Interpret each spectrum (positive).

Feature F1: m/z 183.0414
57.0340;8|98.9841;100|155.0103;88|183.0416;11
Likely formula C5H11O5P ([M+H]+, ion C5H12O5P+). Eluted at 7.0 min.
Chance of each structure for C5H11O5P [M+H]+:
0.30 ethyl oxiran-2-ylmethyl hydrogen phosphate, CCOP(=O)(O)OCC1CO1
0.10 CCOP1(=O)OCC(CO)O1 (in silico)
0.03 CCOP1(=O)OCC(O)CO1 (in silico)
0.57 none of these
Peak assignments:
57.0340 C3H5O+
98.9841 H4O4P+ (C5H8O lost)
155.0103 C3H8O5P+ (C2H4 lost)
183.0416 C5H12O5P+ (precursor)

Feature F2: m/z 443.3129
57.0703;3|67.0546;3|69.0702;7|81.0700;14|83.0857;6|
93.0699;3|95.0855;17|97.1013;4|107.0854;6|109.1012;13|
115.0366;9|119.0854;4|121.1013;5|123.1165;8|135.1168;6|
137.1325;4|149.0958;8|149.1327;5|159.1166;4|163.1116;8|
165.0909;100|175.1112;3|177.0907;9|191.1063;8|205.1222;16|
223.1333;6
Best ion formula, uncertain: C26H44NaO4+. This ion alone may not settle the call. Eluted at 7.2 min.
Peak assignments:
69.0702 C5H9+
81.0700 C6H9+
83.0857 C6H11+
95.0855 C7H11+
107.0854 C8H11+
109.1012 C8H13+
115.0366 C3H8NaO3+
119.0854 C9H11+
123.1165 C9H15+
135.1168 C10H15+
137.1325 C10H17+
149.0958 C10H13O+
149.1327 C11H17+
159.1166 C12H15+
163.1116 C11H15O+
165.0909 C10H13O2+
177.0907 C11H13O2+
191.1063 C12H15O2+
205.1222 C13H17O2+
223.1333 C13H19O3+

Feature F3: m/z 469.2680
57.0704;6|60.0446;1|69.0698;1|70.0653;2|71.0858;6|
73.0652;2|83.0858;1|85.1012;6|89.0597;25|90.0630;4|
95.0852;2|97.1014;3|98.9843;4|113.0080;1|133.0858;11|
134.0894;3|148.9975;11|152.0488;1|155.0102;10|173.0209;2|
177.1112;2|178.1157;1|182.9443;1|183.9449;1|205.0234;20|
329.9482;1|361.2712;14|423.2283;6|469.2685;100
Best ion formula, uncertain: C23H43NaO6P+. This ion alone may not settle the call. Eluted at 7.1 min.
Peak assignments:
57.0704 C4H9+
69.0698 C5H9+
71.0858 C5H11+
73.0652 C4H9O+
83.0858 C6H11+
85.1012 C6H13+
95.0852 C7H11+
97.1014 C7H13+
148.9975 C2H7NaO4P+
205.0234 C5H11NaO5P+
361.2712 C21H38NaO3+
469.2685 C23H43NaO6P+ (precursor)

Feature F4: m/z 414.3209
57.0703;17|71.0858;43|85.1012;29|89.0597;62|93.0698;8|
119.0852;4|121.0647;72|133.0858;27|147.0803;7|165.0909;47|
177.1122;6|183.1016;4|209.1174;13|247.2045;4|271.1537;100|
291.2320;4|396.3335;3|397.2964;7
Likely formula C23H40O5 ([M+NH4]+, ion C23H44NO5+). Eluted at 7.0 min.
Chance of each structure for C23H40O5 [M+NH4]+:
0.30 CCCCCCC(C)(C)c1ccc(OCCOCCOCCOCCO)cc1
0.70 none of these
Peak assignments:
57.0703 C4H9+
71.0858 C5H11+
85.1012 C6H13+
93.0698 C7H9+
121.0647 C8H9O+
147.0803 C10H11O+
165.0909 C10H13O2+
183.1016 C10H15O3+
209.1174 C12H17O3+
271.1537 C14H23O5+

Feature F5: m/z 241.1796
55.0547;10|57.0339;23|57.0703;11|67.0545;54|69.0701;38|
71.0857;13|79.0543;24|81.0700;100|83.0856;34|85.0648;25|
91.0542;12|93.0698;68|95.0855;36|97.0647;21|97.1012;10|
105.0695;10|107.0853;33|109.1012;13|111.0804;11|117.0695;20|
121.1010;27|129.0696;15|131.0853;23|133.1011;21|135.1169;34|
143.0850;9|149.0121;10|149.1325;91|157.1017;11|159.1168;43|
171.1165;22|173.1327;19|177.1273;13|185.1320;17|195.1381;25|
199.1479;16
Tentatively the lipid FA 12:2;O ethyl ester (C14H24O3, [M+H]+). Eluted at 7.0 min.
Peak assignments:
55.0547 C4H7+
57.0339 C3H5O+
57.0703 C4H9+
67.0545 C5H7+
69.0701 C5H9+
71.0857 C5H11+
79.0543 C6H7+
81.0700 C6H9+
83.0856 C6H11+
85.0648 C5H9O+
91.0542 C7H7+
93.0698 C7H9+
95.0855 C7H11+
97.0647 C6H9O+
97.1012 C7H13+
105.0695 C8H9+
107.0853 C8H11+
109.1012 C8H13+
111.0804 C7H11O+
117.0695 C9H9+
129.0696 C10H9+
131.0853 C10H11+
135.1169 C10H15+
143.0850 C11H11+ (C3H14O3 lost)
149.1325 C11H17+ (C3H8O3 lost)
157.1017 C12H13+ (C2H12O3 lost)
159.1168 C12H15+ (C2H10O3 lost)
171.1165 C13H15+ (CH10O3 lost)
173.1327 C13H17+ (CH8O3 lost)
177.1273 C12H17O+ (C2H8O2 lost)
195.1381 C12H19O2+ (C2H6O lost)

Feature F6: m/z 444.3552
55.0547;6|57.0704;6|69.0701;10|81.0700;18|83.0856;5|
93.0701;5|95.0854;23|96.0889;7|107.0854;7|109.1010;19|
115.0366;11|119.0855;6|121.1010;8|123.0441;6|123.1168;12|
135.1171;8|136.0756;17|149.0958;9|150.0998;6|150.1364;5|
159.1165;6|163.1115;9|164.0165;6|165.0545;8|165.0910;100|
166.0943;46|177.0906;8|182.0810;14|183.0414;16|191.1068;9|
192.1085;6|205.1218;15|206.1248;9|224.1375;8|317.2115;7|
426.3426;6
Composition C29H47O3+; not identified further. The selected precursor is its M+1 isotope peak. Eluted at 7.2 min.

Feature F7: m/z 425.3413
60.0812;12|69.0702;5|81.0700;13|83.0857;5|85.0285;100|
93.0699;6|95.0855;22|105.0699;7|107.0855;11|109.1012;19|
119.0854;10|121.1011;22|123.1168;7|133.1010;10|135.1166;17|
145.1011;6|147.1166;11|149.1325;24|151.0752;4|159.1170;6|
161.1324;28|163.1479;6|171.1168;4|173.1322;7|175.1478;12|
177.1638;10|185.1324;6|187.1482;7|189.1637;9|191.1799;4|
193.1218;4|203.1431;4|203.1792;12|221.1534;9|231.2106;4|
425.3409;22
Best ion formula, uncertain: C29H45O2+. Eluted at 7.1 min.
Peak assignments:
69.0702 C5H9+
81.0700 C6H9+
83.0857 C6H11+
85.0285 C4H5O2+
93.0699 C7H9+
95.0855 C7H11+
105.0699 C8H9+
107.0855 C8H11+
109.1012 C8H13+
119.0854 C9H11+
123.1168 C9H15+
133.1010 C10H13+
135.1166 C10H15+
145.1011 C11H13+
147.1166 C11H15+
149.1325 C11H17+
159.1170 C12H15+
161.1324 C12H17+
163.1479 C12H19+
173.1322 C13H17+
175.1478 C13H19+
177.1638 C13H21+
185.1324 C14H17+
187.1482 C14H19+
189.1637 C14H21+
191.1799 C14H23+
203.1792 C15H23+
221.1534 C14H21O2+
425.3409 C29H45O2+ (precursor)

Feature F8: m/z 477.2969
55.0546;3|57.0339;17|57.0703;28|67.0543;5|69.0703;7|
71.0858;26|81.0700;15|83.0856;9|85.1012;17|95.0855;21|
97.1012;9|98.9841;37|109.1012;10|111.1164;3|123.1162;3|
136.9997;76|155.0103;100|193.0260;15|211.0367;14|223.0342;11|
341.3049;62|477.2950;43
Best ion formula, uncertain: C24H46O7P+. This ion alone may not settle the call. Eluted at 7.1 min.
Peak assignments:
57.0339 C3H5O+
57.0703 C4H9+
67.0543 C5H7+
69.0703 C5H9+
71.0858 C5H11+
81.0700 C6H9+
83.0856 C6H11+
85.1012 C6H13+
95.0855 C7H11+
97.1012 C7H13+
98.9841 H4O4P+
109.1012 C8H13+
136.9997 C3H6O4P+
155.0103 C3H8O5P+
193.0260 C6H10O5P+
211.0367 C6H12O6P+
341.3049 C21H41O3+
477.2950 C24H46O7P+ (precursor)

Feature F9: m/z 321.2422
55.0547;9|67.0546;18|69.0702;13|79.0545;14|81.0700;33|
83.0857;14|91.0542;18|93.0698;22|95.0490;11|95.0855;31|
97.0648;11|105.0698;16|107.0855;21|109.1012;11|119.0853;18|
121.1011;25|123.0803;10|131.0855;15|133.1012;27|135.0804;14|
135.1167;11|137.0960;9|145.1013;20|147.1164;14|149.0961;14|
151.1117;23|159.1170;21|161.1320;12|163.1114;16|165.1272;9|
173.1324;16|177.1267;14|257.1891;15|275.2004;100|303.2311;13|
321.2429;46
Tentatively the lipid FA 18:4;O ethyl ester (C20H32O3, [M+H]+). Eluted at 7.1 min.
Peak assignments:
55.0547 C4H7+
67.0546 C5H7+
69.0702 C5H9+
79.0545 C6H7+
81.0700 C6H9+
83.0857 C6H11+
91.0542 C7H7+
93.0698 C7H9+
95.0490 C6H7O+
95.0855 C7H11+
97.0648 C6H9O+
105.0698 C8H9+
107.0855 C8H11+
109.1012 C8H13+
119.0853 C9H11+
123.0803 C8H11O+
131.0855 C10H11+
133.1012 C10H13+
135.0804 C9H11O+
135.1167 C10H15+
137.0960 C9H13O+
145.1013 C11H13+
147.1164 C11H15+
149.0961 C10H13O+
151.1117 C10H15O+
159.1170 C12H15+
161.1320 C12H17+
163.1114 C11H15O+
165.1272 C11H17O+
173.1324 C13H17+
177.1267 C12H17O+
257.1891 C18H25O+ (C2H8O2 lost)
275.2004 C18H27O2+ (C2H6O lost)
303.2311 C20H31O2+ (H2O lost)
321.2429 C20H33O3+ (precursor)

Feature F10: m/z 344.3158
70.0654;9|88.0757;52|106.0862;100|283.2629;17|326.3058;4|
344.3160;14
Likely N,N-bis(2-hydroxyethyl)hexadecanamide, CCCCCCCCCCCCCCCC(=O)N(CCO)CCO or a close isomer (C20H41NO3, [M+H]+). Eluted at 7.2 min.
Chance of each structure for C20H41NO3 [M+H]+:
0.78 N,N-bis(2-hydroxyethyl)hexadecanamide, CCCCCCCCCCCCCCCC(=O)N(CCO)CCO
0.22 none of these
Peak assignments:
70.0654 C4H8N+
88.0757 C4H10NO+
106.0862 C4H12NO2+
283.2629 C18H35O2+ (C2H7NO lost)
326.3058 C20H40NO2+ (H2O lost)
344.3160 C20H42NO3+ (precursor)

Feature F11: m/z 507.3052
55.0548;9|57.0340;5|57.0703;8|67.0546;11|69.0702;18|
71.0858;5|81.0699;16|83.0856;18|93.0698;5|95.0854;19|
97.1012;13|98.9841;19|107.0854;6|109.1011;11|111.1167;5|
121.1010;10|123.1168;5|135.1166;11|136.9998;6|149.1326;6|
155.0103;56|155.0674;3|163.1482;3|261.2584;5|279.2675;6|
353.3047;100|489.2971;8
Tentatively the lipid LPG O-17:0 (C23H49O8P, [M+Na]+). This ion alone may not settle the call. Eluted at 6.9 min.
Peak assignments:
55.0548 C4H7+
57.0340 C3H5O+
57.0703 C4H9+
67.0546 C5H7+
69.0702 C5H9+
71.0858 C5H11+
81.0699 C6H9+
83.0856 C6H11+
93.0698 C7H9+
95.0854 C7H11+
97.1012 C7H13+
107.0854 C8H11+
109.1011 C8H13+
111.1167 C8H15+
123.1168 C9H15+
135.1166 C10H15+
149.1326 C11H17+
261.2584 C19H33+
279.2675 C19H35O+
353.3047 C22H41O3+

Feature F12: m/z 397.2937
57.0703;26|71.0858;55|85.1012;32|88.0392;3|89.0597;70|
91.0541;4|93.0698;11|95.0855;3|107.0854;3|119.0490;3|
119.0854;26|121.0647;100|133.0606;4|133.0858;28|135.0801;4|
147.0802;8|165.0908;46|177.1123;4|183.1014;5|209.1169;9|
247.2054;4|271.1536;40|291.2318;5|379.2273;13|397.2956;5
Tentatively nonoxynol 4, CCCCCCCCCc1ccc(OCCOCCOCCOCCO)cc1 or a related isomer (C23H40O5, [M+H]+). Eluted at 7.0 min.
Chance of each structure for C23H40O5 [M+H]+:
0.17 CCCCCCC(C)(C)c1ccc(OCCOCCOCCOCCO)cc1
0.15 nonoxynol 4, CCCCCCCCCc1ccc(OCCOCCOCCOCCO)cc1
0.68 none of these
Peak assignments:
57.0703 C4H9+
71.0858 C5H11+
85.1012 C6H13+
93.0698 C7H9+
119.0854 C9H11+
121.0647 C8H9O+
135.0801 C9H11O+
147.0802 C10H11O+
165.0908 C10H13O2+
183.1014 C10H15O3+
209.1169 C12H17O3+
271.1536 C14H23O5+
291.2318 C19H31O2+
397.2956 C23H41O5+ (precursor)

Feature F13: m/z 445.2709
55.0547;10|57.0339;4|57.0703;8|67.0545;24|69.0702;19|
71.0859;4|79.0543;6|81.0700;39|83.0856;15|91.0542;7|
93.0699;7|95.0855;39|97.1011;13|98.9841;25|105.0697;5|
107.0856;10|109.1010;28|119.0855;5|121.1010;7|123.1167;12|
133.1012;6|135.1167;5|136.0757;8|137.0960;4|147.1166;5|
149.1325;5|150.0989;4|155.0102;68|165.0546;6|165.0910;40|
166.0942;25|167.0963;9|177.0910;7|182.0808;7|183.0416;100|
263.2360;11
Candidate ion formulas, none certain: C23H42O6P+ 0.71; C28H38NaO3+ 0.09. Top candidate: [M+H]+ of C23H41O6P. If C23H42O6P+: assigned ions: 263.2360 C18H31O+, 183.0416 C5H12O5P+, 177.0910 C11H13O2+, 165.0910 C10H13O2+, 165.0546 C9H9O3+, 155.0102 C3H8O5P+, 149.1325 C11H17+, 147.1166 C11H15+, 137.0960 C9H13O+, 135.1167 C10H15+, 133.1012 C10H13+, 123.1167 C9H15+, 119.0855 C9H11+, 109.1010 C8H13+, 107.0856 C8H11+, 105.0697 C8H9+, 98.9841 H4O4P+, 97.1011 C7H13+, 95.0855 C7H11+, 93.0699 C7H9+, 91.0542 C7H7+, 83.0856 C6H11+, 81.0700 C6H9+, 79.0543 C6H7+, 71.0859 C5H11+, 69.0702 C5H9+, 67.0545 C5H7+, 57.0703 C4H9+, 57.0339 C3H5O+, 55.0547 C4H7+. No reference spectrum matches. Eluted at 7.1 min.

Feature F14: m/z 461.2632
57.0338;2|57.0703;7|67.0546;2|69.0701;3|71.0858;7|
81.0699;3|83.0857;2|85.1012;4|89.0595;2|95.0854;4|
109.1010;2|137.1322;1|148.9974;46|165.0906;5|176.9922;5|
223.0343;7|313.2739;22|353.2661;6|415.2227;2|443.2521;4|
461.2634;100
Tentatively CCCCCCCCCCCCCCCC(=O)OCC(O)COP(=O)(O)OCC or a related isomer (C21H43O7P, [M+Na]+). Likely class: Glycerophospholipids. Eluted at 7.1 min.
Chance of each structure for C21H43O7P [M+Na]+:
0.53 CCCCCCCCCCCCCCCC(=O)OCC(O)COP(=O)(O)OCC
0.24 CCCCCCCCCCCCCCCC(=O)OCC(O)COP(=O)(OC)OC
0.23 none of these
Peak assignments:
57.0338 C3H5O+
57.0703 C4H9+
67.0546 C5H7+
69.0701 C5H9+
71.0858 C5H11+
81.0699 C6H9+
83.0857 C6H11+
85.1012 C6H13+
95.0854 C7H11+
109.1010 C8H13+
148.9974 C2H7NaO4P+
165.0906 C10H13O2+
176.9922 C3H7NaO5P+
223.0343 C5H13NaO6P+
313.2739 C19H37O3+
353.2661 C19H38NaO4+
415.2227 C19H37NaO6P+ (C2H6O lost)
443.2521 C21H41NaO6P+ (H2O lost)
461.2634 C21H43NaO7P+ (precursor)

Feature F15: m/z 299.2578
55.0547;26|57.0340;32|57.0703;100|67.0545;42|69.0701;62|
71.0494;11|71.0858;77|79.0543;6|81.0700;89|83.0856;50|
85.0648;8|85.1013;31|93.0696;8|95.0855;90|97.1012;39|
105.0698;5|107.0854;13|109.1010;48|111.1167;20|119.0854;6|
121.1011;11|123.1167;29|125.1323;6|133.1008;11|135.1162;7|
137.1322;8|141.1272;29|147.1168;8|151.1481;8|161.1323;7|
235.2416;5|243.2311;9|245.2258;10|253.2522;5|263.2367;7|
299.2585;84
Likely formula C18H34O3 ([M+H]+, ion C18H35O3+). Likely class: Fatty Acyls. Eluted at 7.2 min.
Chance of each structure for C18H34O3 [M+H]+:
0.30 9-Oxooctadecanoic acid, CCCCCCCCCC(=O)CCCCCCCC(=O)O
0.05 10-Oxooctadecanoic acid, CCCCCCCCC(=O)CCCCCCCCC(=O)O
0.04 FA 18:1+1O, CCCCCCCCC1OC1CCCCCCCC(=O)O
0.61 none of these
Peak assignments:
55.0547 C4H7+
57.0340 C3H5O+
57.0703 C4H9+
67.0545 C5H7+
69.0701 C5H9+
71.0494 C4H7O+
71.0858 C5H11+
79.0543 C6H7+
81.0700 C6H9+
83.0856 C6H11+
85.0648 C5H9O+
85.1013 C6H13+
93.0696 C7H9+
95.0855 C7H11+
97.1012 C7H13+
105.0698 C8H9+
107.0854 C8H11+
109.1010 C8H13+
111.1167 C8H15+
119.0854 C9H11+
123.1167 C9H15+
125.1323 C9H17+
133.1008 C10H13+
135.1162 C10H15+
137.1322 C10H17+
141.1272 C9H17O+
147.1168 C11H15+
151.1481 C11H19+
161.1323 C12H17+
235.2416 C17H31+ (CH2O2 + H2O lost)
243.2311 C15H31O2+ (C3H4O lost)
245.2258 C18H29+ (3 H2O lost)
253.2522 C17H33O+ (CH2O2 lost)
263.2367 C18H31O+ (2 H2O lost)
299.2585 C18H35O3+ (precursor)

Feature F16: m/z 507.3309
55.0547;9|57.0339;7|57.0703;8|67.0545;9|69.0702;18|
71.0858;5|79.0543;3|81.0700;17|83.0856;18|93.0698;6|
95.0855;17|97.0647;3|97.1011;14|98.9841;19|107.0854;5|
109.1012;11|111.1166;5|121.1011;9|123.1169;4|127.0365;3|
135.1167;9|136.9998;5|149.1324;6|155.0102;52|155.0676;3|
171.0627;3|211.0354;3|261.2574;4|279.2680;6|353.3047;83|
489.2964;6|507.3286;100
Likely formula C27H48O7 ([M+Na]+, ion C27H48NaO7+). This scan alone may not settle the call. Eluted at 6.9 min.
Chance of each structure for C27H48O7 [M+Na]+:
0.28 CCCCCCC(C)(C)c1ccc(OCCOCCOCCOCCOCCOCCO)cc1
0.05 CCCCCCCCCc1ccc(OCCOCCOCCOCCOCCOCCO)cc1
0.67 none of these
Peak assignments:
55.0547 C4H7+
57.0339 C3H5O+
57.0703 C4H9+
67.0545 C5H7+
69.0702 C5H9+
71.0858 C5H11+
81.0700 C6H9+
83.0856 C6H11+
93.0698 C7H9+
95.0855 C7H11+
97.1011 C7H13+
107.0854 C8H11+
109.1012 C8H13+
111.1166 C8H15+
123.1169 C9H15+
135.1167 C10H15+
149.1324 C11H17+
261.2574 C19H33+
279.2680 C19H35O+
353.3047 C22H41O3+
507.3286 C27H48NaO7+ (precursor)

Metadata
Source given for the study: environmental samples
Mass spectrometer: Q Exactive
Preparation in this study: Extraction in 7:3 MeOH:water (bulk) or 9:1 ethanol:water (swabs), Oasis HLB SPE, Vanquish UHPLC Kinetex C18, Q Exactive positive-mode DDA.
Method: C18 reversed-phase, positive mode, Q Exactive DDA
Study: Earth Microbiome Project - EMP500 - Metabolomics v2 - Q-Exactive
